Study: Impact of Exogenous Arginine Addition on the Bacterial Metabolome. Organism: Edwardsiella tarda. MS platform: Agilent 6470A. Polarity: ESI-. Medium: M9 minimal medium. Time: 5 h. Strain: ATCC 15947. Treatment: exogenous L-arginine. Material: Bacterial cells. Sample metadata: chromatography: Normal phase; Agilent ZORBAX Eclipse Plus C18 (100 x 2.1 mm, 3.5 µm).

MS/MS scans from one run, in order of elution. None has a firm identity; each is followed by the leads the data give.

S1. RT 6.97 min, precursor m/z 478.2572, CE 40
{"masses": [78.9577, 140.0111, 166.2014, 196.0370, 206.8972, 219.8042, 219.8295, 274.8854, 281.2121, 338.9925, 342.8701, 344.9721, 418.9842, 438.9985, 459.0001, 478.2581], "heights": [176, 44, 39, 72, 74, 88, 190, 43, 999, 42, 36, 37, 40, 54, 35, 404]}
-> Formula candidates: C22H41NO8P-, score 0.40. The spectrum may be mixed.

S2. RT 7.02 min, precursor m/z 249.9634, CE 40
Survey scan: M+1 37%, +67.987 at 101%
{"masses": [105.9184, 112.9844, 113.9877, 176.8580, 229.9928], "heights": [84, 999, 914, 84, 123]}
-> Likely inorganic or metal-containing ion. This scan alone may not settle the call. Confidence 0.78.

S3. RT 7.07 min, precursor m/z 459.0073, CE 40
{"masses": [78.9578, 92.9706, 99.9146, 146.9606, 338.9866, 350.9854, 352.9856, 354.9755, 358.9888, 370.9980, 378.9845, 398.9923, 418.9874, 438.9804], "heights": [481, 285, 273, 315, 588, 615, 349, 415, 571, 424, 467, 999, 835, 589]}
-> Likely inorganic or metal-containing ion. Confidence 0.65. The spectrum may be mixed.

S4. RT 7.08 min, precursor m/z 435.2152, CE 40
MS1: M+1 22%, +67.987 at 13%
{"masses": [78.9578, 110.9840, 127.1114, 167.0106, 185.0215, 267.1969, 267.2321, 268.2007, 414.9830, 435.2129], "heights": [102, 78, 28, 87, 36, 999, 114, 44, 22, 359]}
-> Formula candidates: C20H36O8P-, score 0.86. If right, neutral C20H37O8P, [M-H]-. Under C20H36O8P-: fragment formulas: 267.2321 C17H31O2-, 267.1969 C16H27O3-, 167.0106 C4H8O5P-, 110.9840 CH4O4P-, 78.9578 O3P-.

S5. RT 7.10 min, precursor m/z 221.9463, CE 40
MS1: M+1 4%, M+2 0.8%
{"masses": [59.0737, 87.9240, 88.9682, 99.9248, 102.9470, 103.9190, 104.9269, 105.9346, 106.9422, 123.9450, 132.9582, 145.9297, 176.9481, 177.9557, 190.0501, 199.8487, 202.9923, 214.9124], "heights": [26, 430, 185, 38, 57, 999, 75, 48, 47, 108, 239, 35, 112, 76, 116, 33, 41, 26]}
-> Likely inorganic or metal-containing ion. Confidence 0.80.

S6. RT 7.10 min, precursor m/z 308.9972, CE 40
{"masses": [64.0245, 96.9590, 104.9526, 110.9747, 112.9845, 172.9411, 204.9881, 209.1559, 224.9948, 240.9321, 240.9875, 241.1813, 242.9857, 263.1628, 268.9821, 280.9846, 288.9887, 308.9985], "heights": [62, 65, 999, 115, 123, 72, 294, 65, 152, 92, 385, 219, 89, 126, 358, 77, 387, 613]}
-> Best ion formula, uncertain: C12H3F6O3-. Much of the strong signal is not assigned to this ion. The spectrum may be mixed.

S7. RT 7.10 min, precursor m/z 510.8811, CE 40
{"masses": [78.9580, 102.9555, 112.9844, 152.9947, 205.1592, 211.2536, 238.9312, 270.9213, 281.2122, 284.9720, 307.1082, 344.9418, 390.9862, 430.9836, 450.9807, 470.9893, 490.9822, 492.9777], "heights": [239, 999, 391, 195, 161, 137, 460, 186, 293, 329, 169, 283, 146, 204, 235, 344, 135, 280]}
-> Likely inorganic or metal-containing ion. Confidence 0.65. The spectrum may be mixed.

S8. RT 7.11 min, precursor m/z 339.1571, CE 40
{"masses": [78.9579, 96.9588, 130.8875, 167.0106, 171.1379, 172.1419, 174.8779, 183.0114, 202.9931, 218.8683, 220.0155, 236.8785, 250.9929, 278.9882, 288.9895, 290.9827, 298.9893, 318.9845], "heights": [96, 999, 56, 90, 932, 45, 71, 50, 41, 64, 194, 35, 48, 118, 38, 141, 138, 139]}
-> Formula candidates: C13H27N2O6S-, score 0.13. The spectrum may be mixed.

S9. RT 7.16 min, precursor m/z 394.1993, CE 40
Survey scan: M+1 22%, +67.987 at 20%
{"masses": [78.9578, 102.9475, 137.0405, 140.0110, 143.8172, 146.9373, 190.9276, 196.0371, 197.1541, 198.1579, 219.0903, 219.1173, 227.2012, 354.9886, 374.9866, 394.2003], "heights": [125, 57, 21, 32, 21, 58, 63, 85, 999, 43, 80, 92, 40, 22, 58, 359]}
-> Tentatively the lipid LPE 12:1 (C17H34NO7P, [M-H]-). Confidence 0.87.
Peak formulas, by exact mass: m/z 78.9578 O3P-; m/z 196.0371 C5H11NO5P-; m/z 197.1541 C12H21O2-; m/z 227.2012 C14H27O2-; m/z 394.2003 C17H33NO7P- precursor

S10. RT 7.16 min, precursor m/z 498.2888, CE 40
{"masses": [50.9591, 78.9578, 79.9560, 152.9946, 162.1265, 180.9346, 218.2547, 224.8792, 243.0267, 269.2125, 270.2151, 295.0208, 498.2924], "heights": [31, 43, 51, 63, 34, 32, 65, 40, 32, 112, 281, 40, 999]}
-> Best ion formula, uncertain: C26H44NO6S-. The spectrum may be mixed.

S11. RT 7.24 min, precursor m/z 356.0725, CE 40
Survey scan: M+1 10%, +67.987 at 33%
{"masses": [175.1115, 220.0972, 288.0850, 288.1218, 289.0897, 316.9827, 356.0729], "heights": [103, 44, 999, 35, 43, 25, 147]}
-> Formula candidates: C14H18N3O4S2-, score 0.15.

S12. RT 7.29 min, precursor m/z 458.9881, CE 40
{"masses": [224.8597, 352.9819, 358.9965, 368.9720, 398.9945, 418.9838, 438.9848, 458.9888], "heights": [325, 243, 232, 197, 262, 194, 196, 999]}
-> Likely inorganic or metal-containing ion. Confidence 0.65. The spectrum may be mixed.

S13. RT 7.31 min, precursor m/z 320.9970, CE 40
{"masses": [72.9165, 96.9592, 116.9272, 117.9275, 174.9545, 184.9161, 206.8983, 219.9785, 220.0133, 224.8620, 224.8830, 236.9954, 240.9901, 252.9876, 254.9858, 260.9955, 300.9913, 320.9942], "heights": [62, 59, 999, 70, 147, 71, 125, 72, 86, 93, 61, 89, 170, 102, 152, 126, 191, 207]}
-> Likely inorganic or metal-containing ion. Confidence 0.65. The spectrum may be mixed.

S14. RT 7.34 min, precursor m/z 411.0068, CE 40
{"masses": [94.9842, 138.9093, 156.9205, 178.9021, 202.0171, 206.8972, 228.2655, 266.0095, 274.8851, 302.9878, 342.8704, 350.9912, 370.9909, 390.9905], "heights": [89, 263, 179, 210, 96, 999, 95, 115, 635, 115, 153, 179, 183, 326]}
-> Likely inorganic or metal-containing ion. Confidence 0.80. The spectrum may be mixed.

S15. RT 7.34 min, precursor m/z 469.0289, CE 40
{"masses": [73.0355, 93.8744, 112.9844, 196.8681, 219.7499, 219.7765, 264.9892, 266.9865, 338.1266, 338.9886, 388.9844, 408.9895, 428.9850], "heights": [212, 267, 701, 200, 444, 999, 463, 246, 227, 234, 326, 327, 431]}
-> Likely inorganic or metal-containing ion. Confidence 0.65. The spectrum may be mixed.

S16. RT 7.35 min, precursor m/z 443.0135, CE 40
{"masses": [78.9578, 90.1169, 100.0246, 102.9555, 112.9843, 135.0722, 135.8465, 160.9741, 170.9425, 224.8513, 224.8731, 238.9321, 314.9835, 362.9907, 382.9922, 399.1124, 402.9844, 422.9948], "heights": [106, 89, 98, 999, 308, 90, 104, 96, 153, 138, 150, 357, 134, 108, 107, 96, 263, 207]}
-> Likely inorganic or metal-containing ion. Confidence 0.65. The spectrum may be mixed.

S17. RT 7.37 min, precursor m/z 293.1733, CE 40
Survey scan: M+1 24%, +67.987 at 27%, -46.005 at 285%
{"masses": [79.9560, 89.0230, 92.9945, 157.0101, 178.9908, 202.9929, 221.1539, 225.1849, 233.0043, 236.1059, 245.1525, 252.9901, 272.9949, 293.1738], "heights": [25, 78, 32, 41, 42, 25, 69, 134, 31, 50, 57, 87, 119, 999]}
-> Ion formula C15H26NaO4-; adduct and structure open. Another ion of the same compound would help confirm this.

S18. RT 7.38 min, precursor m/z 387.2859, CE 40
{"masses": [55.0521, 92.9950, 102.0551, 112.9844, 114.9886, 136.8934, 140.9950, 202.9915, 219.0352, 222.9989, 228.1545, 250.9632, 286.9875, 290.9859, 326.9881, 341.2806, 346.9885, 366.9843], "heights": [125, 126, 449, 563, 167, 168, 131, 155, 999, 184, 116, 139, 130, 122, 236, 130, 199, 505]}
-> Best ion formula, uncertain: C20H39N2O5-. Much of the strong signal is not assigned to this ion. The spectrum may be mixed.

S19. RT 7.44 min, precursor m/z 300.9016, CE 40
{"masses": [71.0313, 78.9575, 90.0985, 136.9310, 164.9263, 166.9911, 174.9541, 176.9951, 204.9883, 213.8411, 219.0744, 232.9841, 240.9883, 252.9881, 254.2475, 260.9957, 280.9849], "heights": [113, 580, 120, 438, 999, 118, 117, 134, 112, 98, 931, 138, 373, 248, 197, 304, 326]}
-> Likely inorganic or metal-containing ion. Confidence 0.80. The spectrum may be mixed.

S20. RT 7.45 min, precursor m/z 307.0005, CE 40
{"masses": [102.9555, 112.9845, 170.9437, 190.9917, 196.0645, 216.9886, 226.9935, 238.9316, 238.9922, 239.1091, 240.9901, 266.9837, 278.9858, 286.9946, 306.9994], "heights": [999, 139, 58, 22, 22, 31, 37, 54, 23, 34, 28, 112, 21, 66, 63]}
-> Likely inorganic or metal-containing ion. Confidence 0.80. The spectrum may be mixed.

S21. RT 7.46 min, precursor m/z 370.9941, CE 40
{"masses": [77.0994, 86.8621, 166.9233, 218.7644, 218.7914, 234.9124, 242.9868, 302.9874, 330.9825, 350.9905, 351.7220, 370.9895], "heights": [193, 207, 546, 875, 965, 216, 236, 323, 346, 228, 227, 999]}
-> Likely inorganic or metal-containing ion. Confidence 0.65. The spectrum may be mixed.

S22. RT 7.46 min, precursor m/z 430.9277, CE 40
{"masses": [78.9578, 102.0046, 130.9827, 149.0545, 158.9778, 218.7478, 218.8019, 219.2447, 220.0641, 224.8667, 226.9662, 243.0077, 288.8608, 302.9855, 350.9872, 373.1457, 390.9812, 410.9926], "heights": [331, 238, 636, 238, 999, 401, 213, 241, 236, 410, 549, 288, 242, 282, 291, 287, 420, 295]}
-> Likely inorganic or metal-containing ion. Confidence 0.65. The spectrum may be mixed.

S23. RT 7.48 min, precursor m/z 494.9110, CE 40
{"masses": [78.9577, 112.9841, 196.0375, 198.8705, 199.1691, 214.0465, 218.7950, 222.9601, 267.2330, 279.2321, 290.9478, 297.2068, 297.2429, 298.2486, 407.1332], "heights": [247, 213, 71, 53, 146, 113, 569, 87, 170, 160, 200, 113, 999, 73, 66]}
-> Likely inorganic or metal-containing ion. This scan alone may not settle the call. Confidence 0.78. The spectrum may be mixed.

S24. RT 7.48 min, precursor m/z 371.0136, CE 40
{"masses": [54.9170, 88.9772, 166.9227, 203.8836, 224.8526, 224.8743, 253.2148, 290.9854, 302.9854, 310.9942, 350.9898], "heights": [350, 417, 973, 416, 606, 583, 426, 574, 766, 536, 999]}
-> Likely inorganic or metal-containing ion. Confidence 0.65. The spectrum may be mixed.

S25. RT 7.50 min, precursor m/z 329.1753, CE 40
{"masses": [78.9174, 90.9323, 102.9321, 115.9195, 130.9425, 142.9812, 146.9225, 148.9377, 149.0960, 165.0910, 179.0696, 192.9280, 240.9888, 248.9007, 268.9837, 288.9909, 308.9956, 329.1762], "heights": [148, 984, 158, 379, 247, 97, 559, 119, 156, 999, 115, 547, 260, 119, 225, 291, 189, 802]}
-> Ion formula C20H25O4-; adduct and structure open. This scan alone may not settle the call. Much of the strong signal is not assigned to this ion. The spectrum may be mixed.
